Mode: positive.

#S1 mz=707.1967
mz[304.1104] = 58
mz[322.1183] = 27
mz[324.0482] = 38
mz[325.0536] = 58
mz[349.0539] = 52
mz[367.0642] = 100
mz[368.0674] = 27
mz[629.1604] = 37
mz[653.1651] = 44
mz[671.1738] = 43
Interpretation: [M+H]+ of C40H34O10S; best candidate, uncertain: Thioangucycline C, COc1cccc2c1C(=O)c1c(Sc3cc4c(c5c3C(O)c3c(OC)cccc3C5O)C(=O)CC(C)(O)C4)cc3c(c1C2=O)C(=O)CC(C)(O)C3. Eluted at 2.9 min.
Annotated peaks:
- 629.1604 C38H29O7S+ (C2H6O3 lost)
- 653.1651 C40H29O7S+ (3 H2O lost)
- 671.1738 C40H31O8S+ (2 H2O lost)
Chance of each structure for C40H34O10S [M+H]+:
- Thioangucycline C, COc1cccc2c1C(=O)c1c(Sc3cc4c(c5c3C(O)c3c(OC)cccc3C5O)C(=O)CC(C)(O)C4)cc3c(c1C2=O)C(=O)CC(C)(O)C3 0.57
- something else 0.43

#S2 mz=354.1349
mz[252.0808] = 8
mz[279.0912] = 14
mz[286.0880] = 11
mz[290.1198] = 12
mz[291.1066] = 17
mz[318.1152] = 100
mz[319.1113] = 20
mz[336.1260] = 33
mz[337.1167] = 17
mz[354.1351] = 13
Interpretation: Precursor loses CH2O2 + H2O to 290.1198. Formula candidates: C19H21N3O2P+ 0.17. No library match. Eluted at 1.9 min.

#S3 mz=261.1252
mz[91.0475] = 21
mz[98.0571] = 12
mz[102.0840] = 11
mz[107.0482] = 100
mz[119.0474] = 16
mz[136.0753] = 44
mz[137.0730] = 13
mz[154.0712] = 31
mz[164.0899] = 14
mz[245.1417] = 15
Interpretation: Tentatively cyclo(tyrosyl-prolyl), O=C1NC(Cc2ccc(O)cc2)C(=O)N2CCCC12 or a related isomer (C14H16N2O3, [M+H]+). Class: Carboxylic acids and derivatives. Eluted at 0.8 min.
Annotated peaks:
- 107.0482 C7H7O+
- 119.0474 C8H7O+
- 136.0753 C8H10NO+
Chance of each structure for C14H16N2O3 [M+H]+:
- cyclo(tyrosyl-prolyl), O=C1NC(Cc2ccc(O)cc2)C(=O)N2CCCC12 0.56
- something else 0.44

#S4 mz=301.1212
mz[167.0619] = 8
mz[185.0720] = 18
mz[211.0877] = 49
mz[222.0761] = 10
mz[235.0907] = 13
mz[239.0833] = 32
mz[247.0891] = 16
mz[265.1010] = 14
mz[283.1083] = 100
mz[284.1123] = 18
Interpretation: [M+H]+ of C16H16N2O4; best candidate, uncertain: 3,4,5-trihydroxy-1-(9H-pyrido[3,4-b]indol-1-yl)pentan-1-one, O=C(CC(O)C(O)CO)c1nccc2c1[nH]c1ccccc12. Class: Harmala alkaloids. Eluted at 1.7 min.
Annotated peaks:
- 167.0619 C11H7N2+
- 185.0720 C11H9N2O+
- 211.0877 C13H11N2O+ (C3H6O3 lost)
- 222.0761 C11H12NO4+ (C5H5N lost)
- 239.0833 C14H11N2O2+ (C2H6O2 lost)
- 247.0891 C16H11N2O+ (3 H2O lost)
- 283.1083 C16H15N2O3+ (H2O lost)
Chance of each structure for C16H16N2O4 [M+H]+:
- 3,4,5-trihydroxy-1-(9H-pyrido[3,4-b]indol-1-yl)pentan-1-one, O=C(CC(O)C(O)CO)c1nccc2c1[nH]c1ccccc12 0.61
- 3,4,5-trihydroxy-2-(9H-pyrido[3,4-b]indol-1-yl)pentanal, O=CC(c1nccc2c1[nH]c1ccccc12)C(O)C(O)CO 0.03
- something else 0.36

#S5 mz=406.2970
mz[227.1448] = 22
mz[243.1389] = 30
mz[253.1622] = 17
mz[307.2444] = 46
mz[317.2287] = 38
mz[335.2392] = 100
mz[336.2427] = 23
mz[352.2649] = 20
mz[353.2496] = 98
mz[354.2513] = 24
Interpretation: [M+H]+ of C24H39NO4; best candidate, uncertain: CC(CCC(N)=O)C1CCC2C3C(O)CC4CC(O)CCC4(C)C3CC(=O)C12C. Class: Steroids and steroid derivatives. Eluted at 2.8 min.
Annotated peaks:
- 307.2444 C23H31+ (CH9NO4 lost)
- 317.2287 C24H29+ (H11NO4 lost)
- 335.2392 C24H31O+ (H9NO3 lost)
- 352.2649 C24H34NO+ (3 H2O lost)
- 353.2496 C24H33O2+ (2 H2O + NH3 lost)
Chance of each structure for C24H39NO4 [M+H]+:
- CC(CCC(N)=O)C1CCC2C3C(O)CC4CC(O)CCC4(C)C3CC(=O)C12C 0.52
- something else 0.48

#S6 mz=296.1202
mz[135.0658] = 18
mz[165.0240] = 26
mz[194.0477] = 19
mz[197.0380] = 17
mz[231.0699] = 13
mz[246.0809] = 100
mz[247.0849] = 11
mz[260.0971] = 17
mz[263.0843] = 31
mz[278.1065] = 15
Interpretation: Best ion formula, uncertain: C12H18N5O2S+. Eluted at 1.8 min.
Annotated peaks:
- 135.0658 C6H7N4+
- 165.0240 C6H5N4S+
- 194.0477 C7H8N5S+
- 197.0380 C8H9N2O2S+ (C4H9N3 lost)
- 231.0699 C11H11N4S+ (CH7NO2 lost)
- 246.0809 C11H12N5S+ (CH6O2 lost)
- 260.0971 C12H14N5S+ (2 H2O lost)
- 278.1065 C12H16N5OS+ (H2O lost)

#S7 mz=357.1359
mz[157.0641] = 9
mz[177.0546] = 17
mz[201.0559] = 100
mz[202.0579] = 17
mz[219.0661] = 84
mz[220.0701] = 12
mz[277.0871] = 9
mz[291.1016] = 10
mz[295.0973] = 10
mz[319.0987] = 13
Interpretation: Best ion formula, uncertain: C20H21O6+. Eluted at 2.1 min.
Annotated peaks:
- 157.0641 C11H9O+
- 177.0546 C10H9O3+
- 201.0559 C12H9O3+
- 219.0661 C12H11O4+
- 277.0871 C18H13O3+ (C2H8O3 lost)
- 291.1016 C19H15O3+ (CH6O3 lost)
- 295.0973 C18H15O4+ (C2H6O2 lost)

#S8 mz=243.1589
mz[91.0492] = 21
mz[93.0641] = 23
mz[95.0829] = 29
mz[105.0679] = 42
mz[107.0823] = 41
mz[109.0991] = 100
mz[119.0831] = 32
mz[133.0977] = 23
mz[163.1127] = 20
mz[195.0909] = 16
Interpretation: Best ion formula, uncertain: C13H23O4+. Much of the strong signal is not assigned to this ion. Eluted at 1.7 min.

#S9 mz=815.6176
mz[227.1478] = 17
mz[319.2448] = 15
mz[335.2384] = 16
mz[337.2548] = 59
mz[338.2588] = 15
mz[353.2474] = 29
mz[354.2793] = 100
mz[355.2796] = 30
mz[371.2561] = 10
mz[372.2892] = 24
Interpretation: Best ion formula, uncertain: C48H83N2O8+. Eluted at 3.1 min.
Annotated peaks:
- 335.2384 C24H31O+
- 354.2793 C24H36NO+
- 372.2892 C24H38NO2+
Chance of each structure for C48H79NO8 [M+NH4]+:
- CC(CCC(=O)NC1CCC2(C)C(C1)CC(O)C1C2CC(O)C2(C)C(C(C)CCC(=O)O)CCC12)C1CCC2C3C(O)CC4CC(O)CCC4(C)C3CC(O)C12C 0.43
- CC1CC(O)CC2CC(O)C3C(CC(O)C4(C)C(C(C)CCC(=O)NC5CC(C)C6C(C5)CC(O)C5C6CC(O)C6(C)C(C(C)CCC(=O)O)CCC56)CCC34)C12 0.04
- something else 0.53

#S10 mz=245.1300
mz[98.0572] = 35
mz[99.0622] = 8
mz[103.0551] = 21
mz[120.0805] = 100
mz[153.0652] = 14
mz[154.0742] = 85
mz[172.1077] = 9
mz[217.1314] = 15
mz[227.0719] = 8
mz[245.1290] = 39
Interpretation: Likely cyclo(L-Phe-D-Pro), O=C1NC(Cc2ccccc2)C(=O)N2CCCC12 or a close isomer (C14H16N2O2, [M+H]+). Class: Carboxylic acids and derivatives. Eluted at 2.0 min.
Annotated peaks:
- 103.0551 C8H7+
- 120.0805 C8H10N+
- 153.0652 C7H9N2O2+ (C7H8 lost)
- 217.1314 C13H17N2O+ (CO lost)
- 245.1290 precursor
Chance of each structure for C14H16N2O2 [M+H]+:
- cyclo(L-Phe-D-Pro), O=C1NC(Cc2ccccc2)C(=O)N2CCCC12 0.81
- something else 0.19

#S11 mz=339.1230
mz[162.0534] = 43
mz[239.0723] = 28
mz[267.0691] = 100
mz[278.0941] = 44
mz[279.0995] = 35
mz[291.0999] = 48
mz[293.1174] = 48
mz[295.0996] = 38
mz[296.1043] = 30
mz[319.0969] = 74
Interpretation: Best ion formula, uncertain: C20H19O5+. Eluted at 2.7 min.
Annotated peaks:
- 239.0723 C15H11O3+
- 279.0995 C18H15O3+ (C2H4O2 lost)
- 291.0999 C19H15O3+ (CH4O2 lost)
- 293.1174 C19H17O3+ (CH2O2 lost)
- 295.0996 C18H15O4+ (C2H4O lost)

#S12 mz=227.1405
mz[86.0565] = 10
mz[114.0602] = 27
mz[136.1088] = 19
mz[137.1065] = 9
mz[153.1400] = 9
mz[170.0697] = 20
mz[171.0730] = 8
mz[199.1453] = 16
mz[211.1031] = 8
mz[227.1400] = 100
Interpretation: Best ion formula, uncertain: C11H19N2O3+. This scan alone may not settle the call. Eluted at 1.2 min.

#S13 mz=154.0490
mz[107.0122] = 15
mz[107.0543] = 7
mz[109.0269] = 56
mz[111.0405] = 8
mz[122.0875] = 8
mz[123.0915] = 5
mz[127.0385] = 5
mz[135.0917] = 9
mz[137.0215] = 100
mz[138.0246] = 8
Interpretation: Best ion formula, uncertain: C7H8NO3+. Eluted at 0.9 min.
Annotated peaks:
- 109.0269 C6H5O2+ (CH3NO lost)
- 127.0385 C6H7O3+ (HCN lost)
- 137.0215 C7H5O3+ (NH3 lost)

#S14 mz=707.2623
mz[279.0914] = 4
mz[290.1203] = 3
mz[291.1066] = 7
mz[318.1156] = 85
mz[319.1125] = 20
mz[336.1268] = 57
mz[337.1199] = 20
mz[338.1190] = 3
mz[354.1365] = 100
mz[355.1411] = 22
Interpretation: Best ion formula, uncertain: C40H39N2O10+. Eluted at 2.0 min.

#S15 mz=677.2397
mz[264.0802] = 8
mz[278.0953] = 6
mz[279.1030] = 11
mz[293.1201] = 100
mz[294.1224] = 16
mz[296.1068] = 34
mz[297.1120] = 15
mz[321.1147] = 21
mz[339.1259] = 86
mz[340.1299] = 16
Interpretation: Best ion formula, uncertain: C40H37O10+. Eluted at 2.5 min.
Annotated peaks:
- 279.1030 C18H15O3+

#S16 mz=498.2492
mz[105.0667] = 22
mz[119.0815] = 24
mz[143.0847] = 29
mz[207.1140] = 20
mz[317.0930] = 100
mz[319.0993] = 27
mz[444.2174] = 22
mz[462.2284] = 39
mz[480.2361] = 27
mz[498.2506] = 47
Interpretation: Precursor loses H2O to 480.2361, 2 H2O to 462.2284, 3 H2O to 444.2174. Formula: undetermined. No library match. Eluted at 2.8 min.

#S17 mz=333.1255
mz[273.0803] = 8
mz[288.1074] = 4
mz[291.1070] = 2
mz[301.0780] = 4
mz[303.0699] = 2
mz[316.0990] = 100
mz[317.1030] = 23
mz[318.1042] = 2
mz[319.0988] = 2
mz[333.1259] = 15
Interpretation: Reads as metal adduct ion. Eluted at 2.7 min.

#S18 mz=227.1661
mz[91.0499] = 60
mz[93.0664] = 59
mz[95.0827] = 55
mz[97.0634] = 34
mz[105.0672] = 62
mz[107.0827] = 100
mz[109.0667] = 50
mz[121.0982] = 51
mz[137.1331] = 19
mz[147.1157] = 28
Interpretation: Likely formula C13H22O3 ([M+H]+, ion C13H23O3+). Much of the strong signal is not assigned to this ion. Eluted at 3.0 min.

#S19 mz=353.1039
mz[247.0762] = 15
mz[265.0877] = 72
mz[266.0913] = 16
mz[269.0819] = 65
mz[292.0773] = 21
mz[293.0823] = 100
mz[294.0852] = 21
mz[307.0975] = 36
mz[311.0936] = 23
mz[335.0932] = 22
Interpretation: Tentatively COc1cccc2c1C(=O)c1c(O)cc3c(c1C2=O)C(=O)CC(C)(O)C3 or a related isomer (C20H16O6, [M+H]+). Eluted at 1.9 min.
Annotated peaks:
- 247.0762 C17H11O2+
- 265.0877 C17H13O3+ (C3H4O3 lost)
- 269.0819 C16H13O4+ (C4H4O2 lost)
- 293.0823 C18H13O4+ (C2H4O2 lost)
- 307.0975 C19H15O4+ (CH2O2 lost)
- 311.0936 C18H15O5+ (C2H2O lost)
- 335.0932 C20H15O5+ (H2O lost)
Chance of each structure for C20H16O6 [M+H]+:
- COc1cccc2c1C(=O)c1c(O)cc3c(c1C2=O)C(=O)CC(C)(O)C3 0.10
- something else 0.90

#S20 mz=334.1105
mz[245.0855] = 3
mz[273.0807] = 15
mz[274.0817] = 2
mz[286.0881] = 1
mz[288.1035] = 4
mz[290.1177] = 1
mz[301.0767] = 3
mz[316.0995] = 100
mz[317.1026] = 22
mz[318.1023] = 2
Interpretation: Precursor loses H2O to 316.0995. Formula candidates: C20H16NO4+ 0.88. Top candidate: [M+H]+ of C20H15NO4. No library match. Eluted at 2.8 min.

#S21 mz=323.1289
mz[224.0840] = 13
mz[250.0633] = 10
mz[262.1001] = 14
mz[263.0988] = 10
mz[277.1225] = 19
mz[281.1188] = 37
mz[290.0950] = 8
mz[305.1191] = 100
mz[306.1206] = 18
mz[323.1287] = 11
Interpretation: Best ion formula, uncertain: C20H19O4+. Eluted at 2.4 min.
Annotated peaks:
- 277.1225 C19H17O2+ (CH2O2 lost)
- 281.1188 C18H17O3+ (C2H2O lost)
- 305.1191 C20H17O3+ (H2O lost)
- 323.1287 precursor

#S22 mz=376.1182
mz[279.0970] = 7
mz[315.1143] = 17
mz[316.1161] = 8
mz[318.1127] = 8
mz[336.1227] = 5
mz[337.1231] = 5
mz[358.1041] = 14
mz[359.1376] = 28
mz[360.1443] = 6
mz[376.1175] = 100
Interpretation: Precursor loses H2O to 358.1041. Formula: undetermined. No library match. Eluted at 2.3 min.

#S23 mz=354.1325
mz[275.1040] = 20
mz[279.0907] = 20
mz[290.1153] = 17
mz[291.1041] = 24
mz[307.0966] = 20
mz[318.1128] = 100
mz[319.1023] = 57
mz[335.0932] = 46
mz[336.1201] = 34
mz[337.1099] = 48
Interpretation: Best ion formula, uncertain: C20H20NO5+. Eluted at 2.4 min.
Annotated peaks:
- 275.1040 C19H15O2+ (CH5NO3 lost)
- 290.1153 C19H16NO2+ (CH2O2 + H2O lost)
- 291.1041 C19H15O3+ (CH5NO2 lost)
- 307.0966 C19H15O4+ (CH5NO lost)
- 318.1128 C20H16NO3+ (2 H2O lost)
- 336.1201 C20H18NO4+ (H2O lost)
- 337.1099 C20H17O5+ (NH3 lost)

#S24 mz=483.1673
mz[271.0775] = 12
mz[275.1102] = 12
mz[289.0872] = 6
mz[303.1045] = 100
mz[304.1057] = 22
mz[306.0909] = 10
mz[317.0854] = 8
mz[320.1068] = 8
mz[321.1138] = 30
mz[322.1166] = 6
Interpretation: Best ion formula, uncertain: C26H27O9+. Eluted at 2.6 min.
Annotated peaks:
- 271.0775 C19H11O2+
- 275.1102 C12H19O7+
- 289.0872 C19H13O3+
- 317.0854 C13H17O9+
- 321.1138 C20H17O4+

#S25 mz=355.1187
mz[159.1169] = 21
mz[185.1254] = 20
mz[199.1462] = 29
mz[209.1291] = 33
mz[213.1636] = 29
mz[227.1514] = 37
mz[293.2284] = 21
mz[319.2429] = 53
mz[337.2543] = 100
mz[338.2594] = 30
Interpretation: Ion formula C20H19O6+; adduct and structure open. This scan alone may not settle the call. Much of the strong signal is not assigned to this ion. Eluted at 3.0 min.

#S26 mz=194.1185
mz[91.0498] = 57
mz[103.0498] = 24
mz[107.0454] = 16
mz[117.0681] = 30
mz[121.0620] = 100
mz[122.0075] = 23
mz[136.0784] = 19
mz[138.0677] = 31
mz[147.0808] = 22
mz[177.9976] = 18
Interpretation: Ion formula C11H16NO2+; adduct and structure open. Much of the strong signal is not assigned to this ion. Eluted at 1.7 min.

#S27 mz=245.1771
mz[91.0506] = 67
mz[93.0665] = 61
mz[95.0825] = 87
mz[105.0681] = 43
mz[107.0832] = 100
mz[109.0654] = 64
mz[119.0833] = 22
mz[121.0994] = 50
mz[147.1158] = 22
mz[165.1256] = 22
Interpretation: Ion formula C13H25O4+; adduct and structure open. Another ion of the same compound would help confirm this. Much of the strong signal is not assigned to this ion. Eluted at 3.0 min.

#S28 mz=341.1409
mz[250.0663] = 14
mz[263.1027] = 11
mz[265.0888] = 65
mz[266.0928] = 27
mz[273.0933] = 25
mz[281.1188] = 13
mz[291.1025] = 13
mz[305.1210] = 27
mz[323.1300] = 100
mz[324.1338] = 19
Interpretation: Likely formula C20H20O5 ([M+H]+, ion C20H21O5+). Eluted at 2.0 min.
Annotated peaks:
- 265.0888 C17H13O3+ (C3H8O2 lost)
- 273.0933 C19H13O2+ (CH8O3 lost)
- 281.1188 C18H17O3+ (C2H4O2 lost)
- 291.1025 C19H15O3+ (CH6O2 lost)
- 323.1300 C20H19O4+ (H2O lost)
Chance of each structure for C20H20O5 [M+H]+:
- Hydranthomycin, COc1cccc2c1C(O)c1ccc3c(c1C2O)C(=O)CC(C)(O)C3 0.27
- Rubiginone L, COc1cccc2c1C(=O)c1ccc3c(c1C2O)C(O)CC(C)C3O 0.04
- COc1cccc2c1Cc1c(O)cc3c(c1C2=O)C(O)CC(C)(O)C3 0.04
- something else 0.65

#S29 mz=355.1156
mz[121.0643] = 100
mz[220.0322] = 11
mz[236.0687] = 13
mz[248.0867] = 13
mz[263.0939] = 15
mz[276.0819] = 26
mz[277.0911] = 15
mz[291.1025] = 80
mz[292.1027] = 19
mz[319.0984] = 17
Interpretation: Best ion formula, uncertain: C20H19O6+. This scan alone may not settle the call. Eluted at 1.3 min.
Annotated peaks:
- 121.0643 C8H9O+
- 263.0939 C14H15O5+ (C6H4O lost)
- 291.1025 C19H15O3+ (CH2O2 + H2O lost)
- 319.0984 C20H15O4+ (2 H2O lost)
Chance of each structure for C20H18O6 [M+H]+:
- Viridiol, COC1C(O)c2coc3c2C(C)(c2ccc4c(c2C3=O)CCC4=O)C1O 0.10
- B-norviridiol lactone, COC1C(O)c2coc(=O)c3c2C(C)(c2ccc4c(c2-3)CCC4=O)C1O 0.03
- something else 0.87

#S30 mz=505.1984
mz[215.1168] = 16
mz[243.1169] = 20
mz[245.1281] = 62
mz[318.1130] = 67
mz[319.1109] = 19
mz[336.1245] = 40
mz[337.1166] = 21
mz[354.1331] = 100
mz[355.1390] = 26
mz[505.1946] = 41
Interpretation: Formula candidates: C28H29N2O7+ 0.20. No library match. Eluted at 1.8 min.

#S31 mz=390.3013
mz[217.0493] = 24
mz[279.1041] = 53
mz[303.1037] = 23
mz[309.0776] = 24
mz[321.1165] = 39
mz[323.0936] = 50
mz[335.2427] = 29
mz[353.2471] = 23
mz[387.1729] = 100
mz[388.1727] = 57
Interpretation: Best ion formula, uncertain: C24H40NO3+. This scan alone may not settle the call. Much of the strong signal is not assigned to this ion. Eluted at 3.1 min.

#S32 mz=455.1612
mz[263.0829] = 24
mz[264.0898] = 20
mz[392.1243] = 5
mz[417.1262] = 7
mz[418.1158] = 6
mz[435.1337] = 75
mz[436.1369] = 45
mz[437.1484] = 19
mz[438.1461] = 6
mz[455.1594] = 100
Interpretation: Precursor loses H2O to 437.1484. Formula candidates: C20H28N2O8P+ 0.18; C27H23N2O5+ 0.18. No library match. Eluted at 2.4 min.

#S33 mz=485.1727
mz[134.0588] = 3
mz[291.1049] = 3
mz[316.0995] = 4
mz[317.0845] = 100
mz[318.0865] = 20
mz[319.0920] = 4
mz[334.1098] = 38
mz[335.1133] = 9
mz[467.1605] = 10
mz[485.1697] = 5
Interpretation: Probably not a sample metabolite as such: iron adduct ion, FeC18H37O11+. This scan alone may not settle the call. Eluted at 2.5 min.

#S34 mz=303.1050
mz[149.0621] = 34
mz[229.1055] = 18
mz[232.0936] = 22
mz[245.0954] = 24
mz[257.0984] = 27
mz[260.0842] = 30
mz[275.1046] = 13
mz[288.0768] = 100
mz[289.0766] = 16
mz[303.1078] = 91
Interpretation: Precursor loses CH2O2 to 257.0984, C2H2O3 to 229.1055. Formula: undetermined. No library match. Eluted at 2.5 min.

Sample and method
Source: Streptomyces sp. QL37
Instrument: microTOF LC
Preparation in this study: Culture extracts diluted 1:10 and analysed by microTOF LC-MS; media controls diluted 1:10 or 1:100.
Study design: Extracts of Streptomyces sp. QL37 wild type, lug gene mutants and strains with lug genes expressed from an ermE promoter were grown on MM and R5 media and analysed alongside media controls and a lugdunomycin standard. The design tests the role of lug genes in lugdunomycin production.
Medium: R5 medium
Genotype: wild type
Data set: Streptomyces species QL37 standards
Accession: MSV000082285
